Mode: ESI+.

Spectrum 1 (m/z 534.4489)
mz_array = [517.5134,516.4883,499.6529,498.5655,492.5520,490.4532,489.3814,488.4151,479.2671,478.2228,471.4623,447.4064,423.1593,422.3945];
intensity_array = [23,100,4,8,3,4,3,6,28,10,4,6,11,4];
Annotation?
Ion formula probably C33H60NO4+. A better scan would help confirm this. Much of the strong signal is not assigned to this ion. Retention time: 47.9 min.

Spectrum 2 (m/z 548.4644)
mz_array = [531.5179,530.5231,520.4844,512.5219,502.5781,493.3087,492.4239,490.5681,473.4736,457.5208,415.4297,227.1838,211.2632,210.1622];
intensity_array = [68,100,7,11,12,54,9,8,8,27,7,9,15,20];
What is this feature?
Ion formula probably C34H62NO4+. A better scan would help confirm this. Much of the strong signal is not assigned to this ion. Retention time: 48.0 min.

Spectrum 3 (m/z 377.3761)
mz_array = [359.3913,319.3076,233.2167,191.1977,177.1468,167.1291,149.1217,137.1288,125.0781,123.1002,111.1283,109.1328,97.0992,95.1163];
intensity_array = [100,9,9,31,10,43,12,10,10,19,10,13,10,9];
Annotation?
Ion formula probably C26H49O+. A better scan would help confirm this. Much of the strong signal is not assigned to this ion. Retention time: 48.0 min.

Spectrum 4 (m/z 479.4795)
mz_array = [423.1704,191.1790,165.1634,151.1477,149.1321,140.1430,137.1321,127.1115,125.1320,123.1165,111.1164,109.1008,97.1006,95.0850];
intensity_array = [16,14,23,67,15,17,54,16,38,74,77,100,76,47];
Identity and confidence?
Ion formula probably C32H63O2+. A better scan would help confirm this. Retention time: 48.6 min.
Annotated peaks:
- 95.0850: C7H11+
- 97.1006: C7H13+
- 109.1008: C8H13+
- 111.1164: C8H15+
- 123.1165: C9H15+
- 125.1320: C9H17+
- 127.1115: C8H15O+
- 137.1321: C10H17+
- 149.1321: C11H17+
- 151.1477: C11H19+
- 165.1634: C12H21+
- 191.1790: C14H23+

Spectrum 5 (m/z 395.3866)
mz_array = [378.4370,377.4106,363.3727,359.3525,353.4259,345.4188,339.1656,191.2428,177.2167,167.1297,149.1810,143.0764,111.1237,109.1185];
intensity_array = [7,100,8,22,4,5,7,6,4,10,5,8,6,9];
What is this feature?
Ion formula C26H51O2+; adduct and structure open. A better scan would help confirm this. Much of the strong signal is not assigned to this ion. Retention time: 48.1 min.

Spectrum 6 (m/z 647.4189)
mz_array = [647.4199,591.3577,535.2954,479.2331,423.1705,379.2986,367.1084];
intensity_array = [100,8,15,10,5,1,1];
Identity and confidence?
Mass differences fit C4H8 to 591.3577. Candidate ion formulas, none certain: C30H63O14+ (score 0.75, explains 93%). The first would be C30H62O14 as [M+H]+. If C30H63O14+: fragment formulas: 591.3577 C26H55O14+, 535.2954 C22H47O14+, 479.2331 C18H39O14+, 423.1705 C14H31O14+, 367.1084 C10H23O14+. Retention time: 49.9 min.

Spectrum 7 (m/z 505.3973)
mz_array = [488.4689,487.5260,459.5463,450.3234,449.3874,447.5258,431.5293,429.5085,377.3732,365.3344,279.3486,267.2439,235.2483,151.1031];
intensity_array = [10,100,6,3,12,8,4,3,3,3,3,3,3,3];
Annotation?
Ion formula probably C30H53N2O4+. A better scan would help confirm this. Retention time: 50.3 min.

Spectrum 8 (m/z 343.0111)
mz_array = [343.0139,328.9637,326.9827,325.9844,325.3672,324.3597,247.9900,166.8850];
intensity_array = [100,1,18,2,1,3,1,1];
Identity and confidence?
Likely inorganic or metal-containing ion. Retention time: 51.6 min.

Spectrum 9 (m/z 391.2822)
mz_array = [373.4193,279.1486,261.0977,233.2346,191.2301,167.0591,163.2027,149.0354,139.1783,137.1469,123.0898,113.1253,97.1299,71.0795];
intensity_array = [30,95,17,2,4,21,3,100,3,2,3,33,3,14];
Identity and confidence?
Ion formula probably C24H39O4+. Much of the strong signal is not assigned to this ion. Retention time: 50.6 min.

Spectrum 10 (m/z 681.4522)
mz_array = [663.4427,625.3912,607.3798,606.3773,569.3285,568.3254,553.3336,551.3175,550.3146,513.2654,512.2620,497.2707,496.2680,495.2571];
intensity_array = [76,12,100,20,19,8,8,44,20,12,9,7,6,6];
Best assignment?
Mass differences fit H2O to 663.4427, C4H8 to 625.3912. Retention time: 50.0 min.

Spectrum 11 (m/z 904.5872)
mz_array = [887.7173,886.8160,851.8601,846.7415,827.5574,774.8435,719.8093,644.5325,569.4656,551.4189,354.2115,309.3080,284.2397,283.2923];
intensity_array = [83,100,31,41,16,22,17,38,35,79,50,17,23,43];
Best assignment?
Ion formula probably C47H87NO13P+. Retention time: 49.2 min.

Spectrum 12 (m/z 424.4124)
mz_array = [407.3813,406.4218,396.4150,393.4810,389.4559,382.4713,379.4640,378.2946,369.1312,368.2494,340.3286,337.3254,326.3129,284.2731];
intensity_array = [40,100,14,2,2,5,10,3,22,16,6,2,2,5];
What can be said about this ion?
Ion formula probably C27H54NO2+. Much of the strong signal is not assigned to this ion. Retention time: 48.9 min.

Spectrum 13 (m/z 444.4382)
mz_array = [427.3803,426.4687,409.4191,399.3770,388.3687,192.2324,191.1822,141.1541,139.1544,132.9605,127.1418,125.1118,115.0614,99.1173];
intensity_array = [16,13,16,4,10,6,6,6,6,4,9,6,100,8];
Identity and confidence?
Ion formula probably C27H58NO3+. A better scan would help confirm this. Retention time: 49.0 min.

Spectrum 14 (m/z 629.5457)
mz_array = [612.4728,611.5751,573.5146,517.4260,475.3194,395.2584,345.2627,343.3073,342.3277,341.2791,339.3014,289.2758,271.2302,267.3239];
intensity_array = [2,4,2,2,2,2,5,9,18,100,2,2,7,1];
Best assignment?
Ion formula probably C41H73O4+. Much of the strong signal is not assigned to this ion. Retention time: 47.9 min.

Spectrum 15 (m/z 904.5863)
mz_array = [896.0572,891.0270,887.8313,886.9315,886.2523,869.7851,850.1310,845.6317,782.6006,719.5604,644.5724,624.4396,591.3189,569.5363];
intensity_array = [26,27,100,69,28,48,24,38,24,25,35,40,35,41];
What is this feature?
Ion formula probably C47H87NO13P+. Much of the strong signal is not assigned to this ion. Retention time: 51.3 min.

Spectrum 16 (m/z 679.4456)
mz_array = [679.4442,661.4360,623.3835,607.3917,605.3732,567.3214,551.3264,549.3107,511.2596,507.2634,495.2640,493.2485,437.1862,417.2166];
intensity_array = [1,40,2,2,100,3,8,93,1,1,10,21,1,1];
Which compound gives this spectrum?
Mass differences fit H2O to 661.4360. Candidate ion formulas, none certain: C32H63N4O11+ (score 0.16, explains 100%). Retention time: 50.9 min.

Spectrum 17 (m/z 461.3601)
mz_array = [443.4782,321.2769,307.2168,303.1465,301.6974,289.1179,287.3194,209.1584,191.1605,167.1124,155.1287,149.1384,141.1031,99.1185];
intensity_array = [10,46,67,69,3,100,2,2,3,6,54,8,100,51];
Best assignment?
By mass alone: 155.1287 C7H15N4+, 149.1384 C5H17N4O+. Retention time: 48.0 min.

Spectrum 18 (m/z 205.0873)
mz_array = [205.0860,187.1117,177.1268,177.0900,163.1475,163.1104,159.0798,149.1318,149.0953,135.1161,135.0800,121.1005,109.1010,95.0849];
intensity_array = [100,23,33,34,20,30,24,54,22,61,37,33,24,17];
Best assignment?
By mass alone: 135.0800 C9H11O+, 109.1010 C8H13+, 95.0849 C7H11+. Retention time: 49.1 min.

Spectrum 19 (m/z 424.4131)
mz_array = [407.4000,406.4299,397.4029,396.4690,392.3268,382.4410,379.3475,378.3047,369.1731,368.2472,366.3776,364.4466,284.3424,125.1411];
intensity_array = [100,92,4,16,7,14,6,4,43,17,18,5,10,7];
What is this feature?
Ion formula probably C27H54NO2+. This ion alone may not settle the call. Much of the strong signal is not assigned to this ion. Retention time: 47.8 min.

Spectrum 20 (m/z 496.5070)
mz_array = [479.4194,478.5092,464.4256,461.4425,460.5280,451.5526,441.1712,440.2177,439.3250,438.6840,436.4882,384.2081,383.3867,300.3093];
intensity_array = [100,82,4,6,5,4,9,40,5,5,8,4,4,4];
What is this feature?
Ion formula probably C32H66NO2+. A better scan would help confirm this. Much of the strong signal is not assigned to this ion. Retention time: 50.3 min.

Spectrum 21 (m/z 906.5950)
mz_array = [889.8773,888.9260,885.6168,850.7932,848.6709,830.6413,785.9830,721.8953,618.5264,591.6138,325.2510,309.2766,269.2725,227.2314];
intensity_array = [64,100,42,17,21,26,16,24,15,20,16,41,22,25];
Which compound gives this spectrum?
Ion formula probably C47H87NO13P+. What was isolated is the M+2 isotope of that ion. Retention time: 51.6 min.

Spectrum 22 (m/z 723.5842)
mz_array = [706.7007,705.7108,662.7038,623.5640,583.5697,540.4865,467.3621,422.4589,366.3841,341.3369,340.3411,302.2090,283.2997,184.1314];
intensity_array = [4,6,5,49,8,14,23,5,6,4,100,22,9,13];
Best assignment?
Ion formula probably C42H79N2O7+. A better scan would help confirm this. Retention time: 52.1 min.

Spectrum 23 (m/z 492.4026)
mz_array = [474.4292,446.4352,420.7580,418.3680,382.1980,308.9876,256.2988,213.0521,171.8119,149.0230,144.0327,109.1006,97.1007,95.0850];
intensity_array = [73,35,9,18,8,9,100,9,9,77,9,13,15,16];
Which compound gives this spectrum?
Ion formula probably C30H54NO4+. This spectrum alone may not be enough to confirm it. Retention time: 47.9 min.
Annotated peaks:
- 95.0850: C7H11+
- 97.1007: C7H13+
- 109.1006: C8H13+
- 149.0230: C8H5O3+
- 256.2988: C17H38N+
- 418.3680: C27H48NO2+ loss of C3H6O2

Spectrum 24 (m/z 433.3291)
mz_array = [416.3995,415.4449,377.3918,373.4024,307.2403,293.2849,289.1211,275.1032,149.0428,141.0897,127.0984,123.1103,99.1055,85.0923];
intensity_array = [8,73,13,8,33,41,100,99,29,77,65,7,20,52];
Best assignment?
Ion formula probably C27H45O4+. Much of the strong signal is not assigned to this ion. Retention time: 48.4 min.

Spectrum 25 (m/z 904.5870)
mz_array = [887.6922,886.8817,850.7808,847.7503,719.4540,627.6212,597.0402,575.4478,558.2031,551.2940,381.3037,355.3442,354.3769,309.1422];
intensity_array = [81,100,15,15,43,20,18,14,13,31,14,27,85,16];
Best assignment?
Ion formula probably C47H87NO13P+. Much of the strong signal is not assigned to this ion. Retention time: 50.2 min.

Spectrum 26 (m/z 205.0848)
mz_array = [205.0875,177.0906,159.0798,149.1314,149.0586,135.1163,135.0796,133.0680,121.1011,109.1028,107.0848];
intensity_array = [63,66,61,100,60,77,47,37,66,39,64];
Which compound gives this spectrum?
Ion formula probably C12H13O3+. Retention time: 50.1 min.
Annotated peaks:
- 107.0848: C8H11+ loss of C4H2O3
- 121.1011: C9H13+ loss of C3O3
- 135.0796: C9H11O+ loss of C3H2O2
- 149.0586: C9H9O2+ loss of C3H4O
- 159.0798: C11H11O+ loss of CH2O2
- 177.0906: C11H13O2+ loss of CO
- 205.0875: precursor

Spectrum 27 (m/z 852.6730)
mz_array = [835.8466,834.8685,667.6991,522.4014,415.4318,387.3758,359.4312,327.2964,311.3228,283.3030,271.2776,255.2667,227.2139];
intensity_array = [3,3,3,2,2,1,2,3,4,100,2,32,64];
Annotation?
Ion formula C46H94NO12+; adduct and structure open. A better scan would help confirm this. Much of the strong signal is not assigned to this ion. Retention time: 51.5 min.

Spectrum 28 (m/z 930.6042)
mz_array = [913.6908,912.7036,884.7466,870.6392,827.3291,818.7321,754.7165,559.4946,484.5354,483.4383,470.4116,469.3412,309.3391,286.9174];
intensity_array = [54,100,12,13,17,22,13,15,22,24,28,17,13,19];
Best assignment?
Ion formula probably C49H89NO13P+. A better scan would help confirm this. Much of the strong signal is not assigned to this ion. Retention time: 51.9 min.

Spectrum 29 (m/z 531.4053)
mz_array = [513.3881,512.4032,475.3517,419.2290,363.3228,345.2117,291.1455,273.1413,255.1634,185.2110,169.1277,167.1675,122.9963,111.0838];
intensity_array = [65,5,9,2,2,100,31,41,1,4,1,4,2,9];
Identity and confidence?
Ion formula probably C30H59O5S+. A better scan would help confirm this. Retention time: 48.9 min.

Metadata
Source: Homo sapiens
Mass spectrometer: LTQ Orbitrap Velos
Study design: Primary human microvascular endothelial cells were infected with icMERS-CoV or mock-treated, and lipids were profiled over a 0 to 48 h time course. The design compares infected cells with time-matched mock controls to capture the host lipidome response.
This injection: method: lipidomics, positive mode, HSS T3 column, LTQ Orbitrap Velos; extract: MPLEx chloroform phase (lipids); time: 48 h; treatment: mock infection; material: primary human microvascular endothelial cells
Project: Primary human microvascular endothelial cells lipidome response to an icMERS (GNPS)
Keywords: omics, lipidomics, MERS-CoV
Repository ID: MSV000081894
